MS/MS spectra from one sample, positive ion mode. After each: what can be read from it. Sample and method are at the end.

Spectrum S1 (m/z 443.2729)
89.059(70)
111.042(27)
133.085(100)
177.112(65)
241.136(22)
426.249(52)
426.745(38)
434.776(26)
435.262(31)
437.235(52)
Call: Mass differences fit NH3 to 426.249. Fragments with one fitting formula: 89.059 C4H9O2+. Often a marker: 89.059 (polyethylene glycol unit); isomers are possible. Tentative formulas, best first: C22H39N2O7+ (score 0.24, explains 63%). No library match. Elutes at 194 s.

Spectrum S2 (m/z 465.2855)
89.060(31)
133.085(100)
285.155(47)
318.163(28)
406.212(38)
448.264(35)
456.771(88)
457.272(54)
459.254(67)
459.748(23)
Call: Mass differences fit C3H9N to 406.212. Fragments with one fitting formula: 89.060 C4H9O2+. Often a marker: 89.060 (polyethylene glycol unit); isomers are possible. Formula: undetermined. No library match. Elutes at 197 s.

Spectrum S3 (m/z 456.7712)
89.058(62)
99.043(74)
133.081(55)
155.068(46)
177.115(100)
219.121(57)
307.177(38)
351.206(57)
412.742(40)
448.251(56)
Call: Fragments with one fitting formula: 89.058 C4H9O2+. Often a marker: 89.058 (polyethylene glycol unit); isomers are possible. Formula: undetermined. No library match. Elutes at 197 s.

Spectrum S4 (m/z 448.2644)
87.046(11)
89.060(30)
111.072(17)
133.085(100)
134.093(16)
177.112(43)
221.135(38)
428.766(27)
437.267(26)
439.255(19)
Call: Fragments with one fitting formula: 89.060 C4H9O2+, 87.046 C4H7O2+. Often a marker: 89.060 (polyethylene glycol unit); isomers are possible. Formula: undetermined. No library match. Elutes at 199 s.

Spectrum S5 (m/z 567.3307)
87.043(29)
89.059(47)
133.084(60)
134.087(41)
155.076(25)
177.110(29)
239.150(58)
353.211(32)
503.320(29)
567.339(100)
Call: Fragments with one fitting formula: 89.059 C4H9O2+, 87.043 C4H7O2+. Often a marker: 89.059 (polyethylene glycol unit); isomers are possible. Formula: undetermined. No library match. Elutes at 199 s.

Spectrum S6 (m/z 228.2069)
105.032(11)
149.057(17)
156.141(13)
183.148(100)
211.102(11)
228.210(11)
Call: Mass differences fit C2H7N to 183.148. Tentative formulas, best first: C12H26N3O+ (score 0.12, explains 54%). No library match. Elutes at 200 s.

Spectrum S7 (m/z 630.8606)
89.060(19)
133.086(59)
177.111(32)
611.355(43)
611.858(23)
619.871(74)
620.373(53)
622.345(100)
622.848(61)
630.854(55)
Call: Fragments with one fitting formula: 89.060 C4H9O2+. Often a marker: 89.060 (polyethylene glycol unit); isomers are possible. Formula: undetermined. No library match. Elutes at 202 s.

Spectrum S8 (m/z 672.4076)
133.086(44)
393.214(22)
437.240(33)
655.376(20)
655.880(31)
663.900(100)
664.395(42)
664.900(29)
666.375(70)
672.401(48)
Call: Mass differences fit NH3 to 655.376. Formula: undetermined. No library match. Elutes at 205 s.

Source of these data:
Organism or sample type: Homo sapiens
Mass spectrometer: maXis
Preparation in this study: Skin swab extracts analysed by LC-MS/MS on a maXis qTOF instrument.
Sample: material: skin swab extract
Data set: skin swabs
